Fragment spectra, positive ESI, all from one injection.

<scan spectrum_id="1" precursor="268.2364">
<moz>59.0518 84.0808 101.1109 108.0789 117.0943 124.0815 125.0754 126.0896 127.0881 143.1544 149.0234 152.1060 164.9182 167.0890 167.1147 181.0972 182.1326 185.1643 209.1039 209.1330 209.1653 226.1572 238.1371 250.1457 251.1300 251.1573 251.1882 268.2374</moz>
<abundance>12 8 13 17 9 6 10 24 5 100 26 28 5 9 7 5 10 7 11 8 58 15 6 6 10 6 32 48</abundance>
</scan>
Losses from the precursor: C3H9N to 209.1653. Fragments with one fitting formula: 143.1544 C8H19N2+. It comes off at 17.9 min.

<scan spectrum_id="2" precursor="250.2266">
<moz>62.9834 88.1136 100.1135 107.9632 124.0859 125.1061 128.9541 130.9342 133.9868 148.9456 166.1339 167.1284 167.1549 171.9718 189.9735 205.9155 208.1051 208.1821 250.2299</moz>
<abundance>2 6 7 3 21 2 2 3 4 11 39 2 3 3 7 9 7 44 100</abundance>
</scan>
Tentative composition C15H28N3+. This scan alone may not settle the call. It comes off at 14.1 min.
Annotated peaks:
  100.1135 C6H14N+ (loss of C9H14N2)
  166.1339 C9H16N3+ (loss of C6H12)
  167.1549 C10H19N2+ (loss of C5H9N)
  208.1821 C12H22N3+ (loss of C3H6)
  250.2299 C15H28N3+ precursor

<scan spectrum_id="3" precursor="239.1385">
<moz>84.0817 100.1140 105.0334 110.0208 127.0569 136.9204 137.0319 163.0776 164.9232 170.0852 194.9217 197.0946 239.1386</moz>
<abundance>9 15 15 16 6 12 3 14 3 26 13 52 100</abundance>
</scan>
Tentative composition C12H19N2O3+. This ion alone may not settle the call. It comes off at 17.9 min.

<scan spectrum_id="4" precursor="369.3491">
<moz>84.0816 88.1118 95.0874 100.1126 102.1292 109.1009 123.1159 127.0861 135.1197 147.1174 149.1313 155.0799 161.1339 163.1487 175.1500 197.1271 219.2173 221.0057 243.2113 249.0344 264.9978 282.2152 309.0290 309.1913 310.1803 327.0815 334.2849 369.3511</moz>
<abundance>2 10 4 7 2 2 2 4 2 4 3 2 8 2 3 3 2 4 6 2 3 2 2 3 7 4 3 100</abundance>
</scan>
Fragments with one fitting formula: 163.1487 C12H19+, 161.1339 C12H17+, 147.1174 C11H15+, 109.1009 C8H13+, 102.1292 C6H16N+, 100.1126 C6H14N+, 88.1118 C5H14N+, 84.0816 C5H10N+. Commonly read as 84.0816 (lysine or pipecolate immonium), though other structures fit. It comes off at 15.8 min.

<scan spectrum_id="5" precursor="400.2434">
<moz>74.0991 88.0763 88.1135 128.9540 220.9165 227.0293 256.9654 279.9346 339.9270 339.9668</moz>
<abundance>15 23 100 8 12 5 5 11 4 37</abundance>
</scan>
Fragments with one fitting formula: 88.1135 C5H14N+, 88.0763 C4H10NO+. It comes off at 15.4 min.

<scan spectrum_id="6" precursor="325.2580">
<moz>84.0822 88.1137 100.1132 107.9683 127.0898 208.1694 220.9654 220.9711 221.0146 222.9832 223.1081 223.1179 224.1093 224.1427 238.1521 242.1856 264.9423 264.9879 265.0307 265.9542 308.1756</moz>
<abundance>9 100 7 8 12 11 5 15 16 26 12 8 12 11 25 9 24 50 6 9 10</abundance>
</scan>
Fragments with one fitting formula: 100.1132 C6H14N+, 84.0822 C5H10N+. It comes off at 15.0 min.

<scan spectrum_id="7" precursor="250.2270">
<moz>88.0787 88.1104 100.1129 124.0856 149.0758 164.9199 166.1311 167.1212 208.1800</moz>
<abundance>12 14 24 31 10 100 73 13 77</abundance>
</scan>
Losses from the precursor: C3H6 to 208.1800. Fragments with one fitting formula: 100.1129 C6H14N+. It comes off at 17.9 min.

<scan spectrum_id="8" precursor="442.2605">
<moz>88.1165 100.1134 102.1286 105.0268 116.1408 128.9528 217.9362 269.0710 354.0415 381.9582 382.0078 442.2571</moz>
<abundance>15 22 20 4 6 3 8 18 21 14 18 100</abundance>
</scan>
Fragments with one fitting formula: 102.1286 C6H16N+, 100.1134 C6H14N+. It comes off at 16.9 min.

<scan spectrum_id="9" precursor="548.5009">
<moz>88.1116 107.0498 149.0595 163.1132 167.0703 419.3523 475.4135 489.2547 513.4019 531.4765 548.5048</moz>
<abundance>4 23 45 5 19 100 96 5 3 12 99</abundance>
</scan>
Likely Irganox 1076, CCCCCCCCCCCCCCCCCCOC(=O)CCc1cc(C(C)(C)C)c(O)c(C(C)(C)C)c1 or a close isomer (C35H62O3, [M+NH4]+). It comes off at 13.9 min.
Annotated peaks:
  107.0498 C7H7O+
  149.0595 C9H9O2+
  163.1132 C11H15O+
  167.0703 C9H11O3+
  419.3523 C27H47O3+ (loss of C8H19N)
  475.4135 C31H55O3+ (loss of C4H11N)
  531.4765 C35H63O3+ (loss of NH3)
  548.5048 C35H66NO3+ precursor
Ranked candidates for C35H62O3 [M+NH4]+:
  45% Irganox 1076, CCCCCCCCCCCCCCCCCCOC(=O)CCc1cc(C(C)(C)C)c(O)c(C(C)(C)C)c1
  3% octadecyl 3-(2,3-ditert-butyl-4-hydroxyphenyl)propanoate, CCCCCCCCCCCCCCCCCCOC(=O)CCc1ccc(O)c(C(C)(C)C)c1C(C)(C)C
  52% something else

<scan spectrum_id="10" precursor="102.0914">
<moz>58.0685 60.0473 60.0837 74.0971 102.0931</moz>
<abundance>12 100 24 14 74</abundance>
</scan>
Tentative composition C5H12NO+. It comes off at 18.0 min.

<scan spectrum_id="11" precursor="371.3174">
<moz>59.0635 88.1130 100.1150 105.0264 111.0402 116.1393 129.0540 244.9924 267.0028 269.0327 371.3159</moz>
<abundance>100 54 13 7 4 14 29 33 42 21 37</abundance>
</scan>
Tentative composition C22H43O4+. This scan alone may not settle the call. It comes off at 14.7 min.

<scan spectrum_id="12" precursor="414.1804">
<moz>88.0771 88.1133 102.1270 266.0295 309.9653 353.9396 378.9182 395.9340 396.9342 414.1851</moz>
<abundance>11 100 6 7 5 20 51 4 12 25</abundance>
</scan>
Fragments with one fitting formula: 88.1133 C5H14N+, 88.0771 C4H10NO+. It comes off at 14.5 min.

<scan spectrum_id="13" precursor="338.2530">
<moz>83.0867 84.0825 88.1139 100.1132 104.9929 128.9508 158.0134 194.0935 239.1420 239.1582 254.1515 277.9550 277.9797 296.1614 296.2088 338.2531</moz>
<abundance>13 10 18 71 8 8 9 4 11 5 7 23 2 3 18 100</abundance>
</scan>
Losses from the precursor: C3H6 to 296.2088. Fragments with one fitting formula: 100.1132 C6H14N+, 83.0867 C6H11+. It comes off at 17.5 min.

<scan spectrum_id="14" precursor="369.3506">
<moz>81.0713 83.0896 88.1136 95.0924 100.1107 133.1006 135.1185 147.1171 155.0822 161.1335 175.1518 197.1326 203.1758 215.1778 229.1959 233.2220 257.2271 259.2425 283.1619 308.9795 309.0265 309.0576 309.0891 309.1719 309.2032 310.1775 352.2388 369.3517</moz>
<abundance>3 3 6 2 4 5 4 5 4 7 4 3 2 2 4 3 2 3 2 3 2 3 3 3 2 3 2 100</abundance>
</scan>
Tentative composition C27H45+. It comes off at 13.8 min.

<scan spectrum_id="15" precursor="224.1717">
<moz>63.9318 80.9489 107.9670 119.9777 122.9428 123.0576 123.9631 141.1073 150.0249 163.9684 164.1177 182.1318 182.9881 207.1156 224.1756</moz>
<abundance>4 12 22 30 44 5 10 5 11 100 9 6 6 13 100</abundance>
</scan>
Likely inorganic or metal-containing ion. It comes off at 16.6 min.

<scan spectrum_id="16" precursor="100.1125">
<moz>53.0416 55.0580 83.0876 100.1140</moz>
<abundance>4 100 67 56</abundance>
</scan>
The ion is C6H14N+. It comes off at 17.9 min.

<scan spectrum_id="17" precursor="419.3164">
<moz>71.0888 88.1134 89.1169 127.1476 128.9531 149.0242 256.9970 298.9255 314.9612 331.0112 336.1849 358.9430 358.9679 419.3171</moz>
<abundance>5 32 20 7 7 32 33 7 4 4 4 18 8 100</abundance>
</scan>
The ion is C26H43O4+. This scan alone may not settle the call. It comes off at 15.6 min.

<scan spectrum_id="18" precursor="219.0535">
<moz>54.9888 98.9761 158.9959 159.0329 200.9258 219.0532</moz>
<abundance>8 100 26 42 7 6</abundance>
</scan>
Likely metal adduct ion. It comes off at 17.8 min.

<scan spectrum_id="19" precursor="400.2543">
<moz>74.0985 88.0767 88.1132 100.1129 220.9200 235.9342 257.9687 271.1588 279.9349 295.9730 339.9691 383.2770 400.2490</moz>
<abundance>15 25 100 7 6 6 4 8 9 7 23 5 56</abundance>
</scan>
Fragments with one fitting formula: 100.1129 C6H14N+, 88.1132 C5H14N+, 88.0767 C4H10NO+. It comes off at 16.7 min.

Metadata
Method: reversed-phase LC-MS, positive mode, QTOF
Run type: pooled QC
Project: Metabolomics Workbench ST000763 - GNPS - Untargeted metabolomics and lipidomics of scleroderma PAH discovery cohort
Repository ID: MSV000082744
